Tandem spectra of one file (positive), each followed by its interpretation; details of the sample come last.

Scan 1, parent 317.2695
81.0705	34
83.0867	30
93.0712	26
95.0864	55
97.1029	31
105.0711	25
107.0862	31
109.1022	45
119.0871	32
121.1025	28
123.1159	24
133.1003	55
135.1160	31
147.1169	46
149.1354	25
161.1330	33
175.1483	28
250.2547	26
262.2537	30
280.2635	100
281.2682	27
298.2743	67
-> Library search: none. Formula: undetermined. By mass alone: 109.1022 C8H13+, 107.0862 C8H11+, 95.0864 C7H11+, 81.0705 C6H9+. Observed at 6.2 min.

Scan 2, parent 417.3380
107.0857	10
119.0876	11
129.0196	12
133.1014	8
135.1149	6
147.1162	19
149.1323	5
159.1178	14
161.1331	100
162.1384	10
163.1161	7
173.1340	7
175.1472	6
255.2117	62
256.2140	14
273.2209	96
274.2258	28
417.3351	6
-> The ion is C27H45O3+. Possibly formed in the source. Observed at 6.5 min.

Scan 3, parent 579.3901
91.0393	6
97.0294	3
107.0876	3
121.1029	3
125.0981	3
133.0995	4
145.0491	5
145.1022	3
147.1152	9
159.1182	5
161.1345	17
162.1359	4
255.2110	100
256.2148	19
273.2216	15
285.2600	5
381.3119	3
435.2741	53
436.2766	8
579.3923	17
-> [M+H]+ of C33H54O8; probably Timosaponin a1, CC1CCC2(OC1)OC1CC3C4CCC5CC(OC6OC(CO)C(O)C(O)C6O)CCC5(C)C4CCC3(C)C1C2C or a near isomer. Confidence 0.84. Observed at 6.5 min.
Structure candidates for C33H54O8 [M+H]+, most likely first: Timosaponin a1, CC1CCC2(OC1)OC1CC3C4CCC5CC(OC6OC(CO)C(O)C(O)C6O)CCC5(C)C4CCC3(C)C1C2C: 23%; CC1CCC2(OC1)OC1CC3C4CCC5CC(OC(O)C(O)=C(O)C(O)CCO)CCC5(C)C4CCC3(C)C1C2C: 4%; not listed: 73%
Peaks: 91.0393 = C3H7O3+; 159.1182 = C12H15+; 255.2110 = C19H27+; 273.2216 = C19H29O+; 579.3923 = C33H55O8+ (precursor)

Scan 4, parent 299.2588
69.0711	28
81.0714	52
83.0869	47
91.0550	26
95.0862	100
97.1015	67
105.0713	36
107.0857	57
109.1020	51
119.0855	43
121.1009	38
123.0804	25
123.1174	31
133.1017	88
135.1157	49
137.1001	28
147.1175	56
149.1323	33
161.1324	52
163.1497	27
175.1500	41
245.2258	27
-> Tentatively the lipid FA 16:1;O ethyl ester (C18H34O3, [M+H]+). Confidence 0.56. Observed at 7.3 min.
Peaks: 69.0711 = C5H9+; 91.0550 = C7H7+; 95.0862 = C7H11+; 97.1015 = C7H13+; 107.0857 = C8H11+; 109.1020 = C8H13+; 119.0855 = C9H11+; 121.1009 = C9H13+; 123.0804 = C8H11O+; 123.1174 = C9H15+; 133.1017 = C10H13+; 147.1175 = C11H15+; 149.1323 = C11H17+; 161.1324 = C12H17+; 163.1497 = C12H19+

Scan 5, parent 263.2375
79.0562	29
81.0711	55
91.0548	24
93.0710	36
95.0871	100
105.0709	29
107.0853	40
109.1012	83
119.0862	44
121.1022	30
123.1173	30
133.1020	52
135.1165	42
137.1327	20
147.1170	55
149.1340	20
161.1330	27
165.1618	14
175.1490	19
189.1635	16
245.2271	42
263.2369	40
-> The ion is C18H31O+. Likely class: Fatty Acyls. Confidence 1.00. Observed at 7.3 min.
Peaks: 81.0711 = C6H9+; 91.0548 = C7H7+; 93.0710 = C7H9+; 105.0709 = C8H9+; 107.0853 = C8H11+; 109.1012 = C8H13+; 119.0862 = C9H11+; 121.1022 = C9H13+; 123.1173 = C9H15+; 133.1020 = C10H13+; 135.1165 = C10H15+; 137.1327 = C10H17+; 147.1170 = C11H15+; 149.1340 = C11H17+; 161.1330 = C12H17+; 175.1490 = C13H19+; 245.2271 = C18H29+; 263.2369 = C18H31O+ (precursor)

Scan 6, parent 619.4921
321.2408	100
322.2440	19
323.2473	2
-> Best ion formula, uncertain: C36H68NaO6+. Confidence 0.82. Observed at 7.3 min.
Peaks: 321.2408 = C18H34NaO3+

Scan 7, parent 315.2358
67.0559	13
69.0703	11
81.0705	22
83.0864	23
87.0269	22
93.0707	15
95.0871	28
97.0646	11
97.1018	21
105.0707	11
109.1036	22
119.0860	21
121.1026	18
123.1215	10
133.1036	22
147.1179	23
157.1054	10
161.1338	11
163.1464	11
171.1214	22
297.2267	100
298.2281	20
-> Best ion formula, uncertain: C18H35O2S+. Confidence 0.56. Observed at 7.6 min.
Structure candidates for C18H34O2S [M+H]+, most likely first: 8-(5-hexylthiolan-2-yl)octanoic acid, CCCCCCC1CCC(CCCCCCCC(=O)O)S1: 18%; 8-(3-octylthiiran-2-yl)octanoic acid, CCCCCCCCC1SC1CCCCCCCC(=O)O: 9%; not listed: 73%
Peaks: 69.0703 = C5H9+; 81.0705 = C6H9+; 83.0864 = C6H11+; 87.0269 = C4H7S+; 93.0707 = C7H9+; 97.0646 = C6H9O+; 97.1018 = C7H13+; 105.0707 = C8H9+; 119.0860 = C9H11+; 121.1026 = C9H13+; 147.1179 = C11H15+; 157.1054 = C9H17S+; 161.1338 = C12H17+; 171.1214 = C10H19S+; 297.2267 = C18H33OS+

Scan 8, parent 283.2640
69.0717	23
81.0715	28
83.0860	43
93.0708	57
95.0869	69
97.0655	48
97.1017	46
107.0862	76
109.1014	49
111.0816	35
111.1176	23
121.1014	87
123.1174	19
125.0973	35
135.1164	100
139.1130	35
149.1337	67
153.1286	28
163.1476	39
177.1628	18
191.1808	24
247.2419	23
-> Likely formula C18H34O2 ([M+H]+, ion C18H35O2+). Likely class: Fatty Acyls. Confidence 0.86. Observed at 7.6 min.
Peaks: 83.0860 = C6H11+; 93.0708 = C7H9+; 95.0869 = C7H11+; 97.0655 = C6H9O+; 97.1017 = C7H13+; 107.0862 = C8H11+; 109.1014 = C8H13+; 111.0816 = C7H11O+; 111.1176 = C8H15+; 121.1014 = C9H13+; 123.1174 = C9H15+; 125.0973 = C8H13O+; 135.1164 = C10H15+; 139.1130 = C9H15O+; 149.1337 = C11H17+; 153.1286 = C10H17O+

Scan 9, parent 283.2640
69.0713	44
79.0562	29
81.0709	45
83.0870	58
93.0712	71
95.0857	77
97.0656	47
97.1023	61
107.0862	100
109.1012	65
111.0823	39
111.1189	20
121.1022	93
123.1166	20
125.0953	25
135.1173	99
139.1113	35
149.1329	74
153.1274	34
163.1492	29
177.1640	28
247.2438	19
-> Likely formula C18H34O2 ([M+H]+, ion C18H35O2+). Confidence 0.86. Observed at 7.6 min.
Peaks: 81.0709 = C6H9+; 93.0712 = C7H9+; 95.0857 = C7H11+; 97.0656 = C6H9O+; 97.1023 = C7H13+; 107.0862 = C8H11+; 109.1012 = C8H13+; 121.1022 = C9H13+; 123.1166 = C9H15+; 135.1173 = C10H15+; 149.1329 = C11H17+; 153.1274 = C10H17O+; 247.2438 = C18H31+

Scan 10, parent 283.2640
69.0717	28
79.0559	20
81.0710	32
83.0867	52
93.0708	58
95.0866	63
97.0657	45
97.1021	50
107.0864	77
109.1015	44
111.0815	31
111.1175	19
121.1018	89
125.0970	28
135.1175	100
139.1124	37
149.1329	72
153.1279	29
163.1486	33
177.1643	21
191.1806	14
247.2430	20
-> Likely formula C18H34O2 ([M+H]+, ion C18H35O2+). Likely class: Fatty Acyls. Confidence 0.87. Observed at 7.7 min.
Peaks: 81.0710 = C6H9+; 83.0867 = C6H11+; 93.0708 = C7H9+; 95.0866 = C7H11+; 97.0657 = C6H9O+; 97.1021 = C7H13+; 107.0864 = C8H11+; 109.1015 = C8H13+; 111.0815 = C7H11O+; 111.1175 = C8H15+; 121.1018 = C9H13+; 125.0970 = C8H13O+; 135.1175 = C10H15+; 139.1124 = C9H15O+; 149.1329 = C11H17+; 153.1279 = C10H17O+; 247.2430 = C18H31+

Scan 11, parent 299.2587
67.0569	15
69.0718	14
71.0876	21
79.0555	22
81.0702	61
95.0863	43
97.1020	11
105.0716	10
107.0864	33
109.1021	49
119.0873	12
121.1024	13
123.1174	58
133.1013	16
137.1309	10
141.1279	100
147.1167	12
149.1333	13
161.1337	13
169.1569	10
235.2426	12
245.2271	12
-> [M+H]+ of C18H34O3; best candidate, uncertain: 10-Oxooctadecanoic acid, CCCCCCCCC(=O)CCCCCCCCC(=O)O. Likely class: Fatty Acyls. Confidence 0.65. Observed at 7.9 min.
Structure candidates for C18H34O3 [M+H]+, most likely first: 10-Oxooctadecanoic acid, CCCCCCCCC(=O)CCCCCCCCC(=O)O: 65%; not listed: 35%
Peaks: 79.0555 = C6H7+; 81.0702 = C6H9+; 95.0863 = C7H11+; 97.1020 = C7H13+; 107.0864 = C8H11+; 109.1021 = C8H13+; 121.1024 = C9H13+; 123.1174 = C9H15+; 133.1013 = C10H13+; 141.1279 = C9H17O+; 147.1167 = C11H15+; 149.1333 = C11H17+; 161.1337 = C12H17+; 235.2426 = C17H31+; 245.2271 = C18H29+

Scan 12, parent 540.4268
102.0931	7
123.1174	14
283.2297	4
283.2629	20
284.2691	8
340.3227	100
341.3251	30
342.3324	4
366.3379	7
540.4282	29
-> Likely formula C31H57NO6 ([M+H]+, ion C31H58NO6+). Confidence 0.81. Observed at 7.9 min.
Structure candidates for C31H57NO6 [M+H]+, most likely first: CCCCCCCCCCCCCCCC(=O)OCCN1C(C)(C)CC(OC(=O)CCC(=O)O)CC1(C)C (in silico): 23%; not listed: 77%
Peaks: 123.1174 = C9H15+; 340.3227 = C21H42NO2+; 366.3379 = C23H44NO2+; 540.4282 = C31H58NO6+ (precursor)

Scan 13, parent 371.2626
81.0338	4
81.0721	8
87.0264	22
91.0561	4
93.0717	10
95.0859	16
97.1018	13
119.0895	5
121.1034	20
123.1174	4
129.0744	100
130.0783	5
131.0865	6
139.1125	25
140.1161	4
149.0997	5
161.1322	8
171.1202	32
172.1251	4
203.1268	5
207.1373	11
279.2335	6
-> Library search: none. Formula: undetermined. By mass alone: 139.1125 C9H15O+, 131.0865 C10H11+, 97.1018 C7H13+, 95.0859 C7H11+. Observed at 8.2 min.

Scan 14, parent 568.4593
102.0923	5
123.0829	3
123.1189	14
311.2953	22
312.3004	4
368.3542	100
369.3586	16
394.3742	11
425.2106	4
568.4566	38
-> Likely formula C33H61NO6 ([M+H]+, ion C33H62NO6+). This scan alone may not settle the call. Confidence 0.80. Observed at 8.6 min.
Structure candidates for C33H61NO6 [M+H]+, most likely first: CCCCCCCCCCCCCCCCCC(=O)OCCN1C(C)(C)CC(OC(=O)CCC(=O)O)CC1(C)C (in silico): 16%; not listed: 84%
Peaks: 102.0923 = C5H12NO+; 311.2953 = C20H39O2+; 368.3542 = C23H46NO2+; 568.4566 = C33H62NO6+ (precursor)

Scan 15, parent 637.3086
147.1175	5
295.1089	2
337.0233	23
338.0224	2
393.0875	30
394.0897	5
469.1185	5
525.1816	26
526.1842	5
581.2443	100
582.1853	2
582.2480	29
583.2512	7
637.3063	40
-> Best ion formula, uncertain: C33H51O8P2+. Confidence 0.58. Observed at 8.8 min.
Structure candidates for C33H50O8P2 [M+H]+, most likely first: CC(C)(C)c1ccc(OP2(=O)OCC3(CO2)COP(=O)(Oc2ccc(C(C)(C)C)cc2C(C)(C)C)OC3)c(C(C)(C)C)c1: 47%; not listed: 53%
Peaks: 147.1175 = C11H15+; 393.0875 = C15H23O8P2+; 469.1185 = C21H27O8P2+; 525.1816 = C25H35O8P2+; 581.2443 = C29H43O8P2+; 637.3063 = C33H51O8P2+ (precursor)

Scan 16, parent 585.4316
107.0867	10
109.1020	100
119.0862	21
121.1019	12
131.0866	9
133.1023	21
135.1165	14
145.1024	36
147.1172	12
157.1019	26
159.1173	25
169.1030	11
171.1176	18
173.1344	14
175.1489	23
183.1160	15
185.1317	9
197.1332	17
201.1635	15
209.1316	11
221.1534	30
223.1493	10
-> Likely formula C40H56O3 ([M+H]+, ion C40H57O3+). Confidence 0.82. Observed at 9.1 min.
Structure candidates for C40H56O3 [M+H]+, most likely first: Antheraxanthin, CC(C=CC=C(C)C=CC1=C(C)CC(O)CC1(C)C)=CC=CC=C(C)C=CC=C(C)C=CC12OC1(C)CC(O)CC2(C)C: 24%; capsanthin, CC(C=CC=C(C)C=CC(=O)C1(C)CC(O)CC1(C)C)=CC=CC=C(C)C=CC=C(C)C=CC1=C(C)CC(O)CC1(C)C: 21%; CC(=O)CCCC(C)(C)C(=O)C=CC(C)=CC=CC(C)=CC=CC=C(C)C=CC=C(C)C=CC12OC1(C)CCCC2(C)C: 4%; not listed: 51%
Peaks: 107.0867 = C8H11+; 109.1020 = C8H13+; 119.0862 = C9H11+; 121.1019 = C9H13+; 131.0866 = C10H11+; 133.1023 = C10H13+; 135.1165 = C10H15+; 145.1024 = C11H13+; 147.1172 = C11H15+; 157.1019 = C12H13+; 159.1173 = C12H15+; 171.1176 = C13H15+; 175.1489 = C13H19+; 197.1332 = C15H17+; 223.1493 = C17H19+

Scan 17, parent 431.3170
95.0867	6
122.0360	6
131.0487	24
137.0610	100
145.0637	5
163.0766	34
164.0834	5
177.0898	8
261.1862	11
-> Likely formula C27H42O4 ([M+H]+, ion C27H43O4+). Confidence 0.71. Observed at 9.1 min.
Structure candidates for C27H42O4 [M+H]+, most likely first: CCCCCC1CC(CCc2ccc(O)c(OC)c2)OC(C=C(C)CCC=C(C)C)O1: 49%; not listed: 51%
Peaks: 95.0867 = C7H11+; 131.0487 = C9H7O+; 137.0610 = C8H9O2+; 163.0766 = C10H11O2+; 261.1862 = C17H25O2+

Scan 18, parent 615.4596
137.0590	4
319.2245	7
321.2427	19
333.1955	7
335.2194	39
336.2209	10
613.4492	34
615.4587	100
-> Best ion formula, uncertain: C36H64NaO6+. Confidence 0.56. Observed at 9.4 min.
Peaks: 319.2245 = C18H32NaO3+; 321.2427 = C20H33O3+; 335.2194 = C18H32NaO4+; 615.4587 = C36H64NaO6+ (precursor)

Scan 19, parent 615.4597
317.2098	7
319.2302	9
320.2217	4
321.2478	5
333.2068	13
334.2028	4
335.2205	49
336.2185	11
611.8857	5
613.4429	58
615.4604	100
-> Best ion formula, uncertain: C36H64NaO6+. This scan alone may not settle the call. Observed at 9.5 min.

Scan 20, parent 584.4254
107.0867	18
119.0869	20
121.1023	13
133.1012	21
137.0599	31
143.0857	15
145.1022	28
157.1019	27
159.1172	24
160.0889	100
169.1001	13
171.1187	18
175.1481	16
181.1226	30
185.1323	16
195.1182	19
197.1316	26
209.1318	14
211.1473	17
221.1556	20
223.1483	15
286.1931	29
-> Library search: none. Formula: undetermined. By mass alone: 159.1172 C12H15+, 157.1019 C12H13+, 145.1022 C11H13+, 143.0857 C11H11+, 133.1012 C10H13+. Observed at 9.6 min.

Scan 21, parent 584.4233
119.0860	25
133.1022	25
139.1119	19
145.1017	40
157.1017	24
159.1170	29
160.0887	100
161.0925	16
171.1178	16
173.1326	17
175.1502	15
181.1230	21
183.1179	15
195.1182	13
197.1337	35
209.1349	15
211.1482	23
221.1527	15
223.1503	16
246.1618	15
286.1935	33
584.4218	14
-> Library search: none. Formula: undetermined. By mass alone: 173.1326 C13H17+, 171.1178 C13H15+, 159.1170 C12H15+, 157.1017 C12H13+, 145.1017 C11H13+, 133.1022 C10H13+, 119.0860 C9H11+. Observed at 9.6 min.

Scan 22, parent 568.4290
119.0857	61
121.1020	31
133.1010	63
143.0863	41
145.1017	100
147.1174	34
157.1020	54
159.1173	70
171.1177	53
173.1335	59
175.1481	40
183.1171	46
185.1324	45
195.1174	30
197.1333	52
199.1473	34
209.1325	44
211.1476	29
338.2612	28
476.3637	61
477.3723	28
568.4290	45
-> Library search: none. Formula: undetermined. By mass alone: 173.1335 C13H17+, 171.1177 C13H15+, 159.1173 C12H15+, 157.1020 C12H13+, 147.1174 C11H15+, 145.1017 C11H13+, 143.0863 C11H11+, 121.1020 C9H13+, 119.0857 C9H11+. Observed at 9.7 min.

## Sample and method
Source given for the study: food metagenome
MS platform: maXis
Method: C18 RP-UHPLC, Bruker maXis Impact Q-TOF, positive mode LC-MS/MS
Material: food and beverage
Extract: ethanol
Project: Global Foodomics dataset 3500
Tags: food
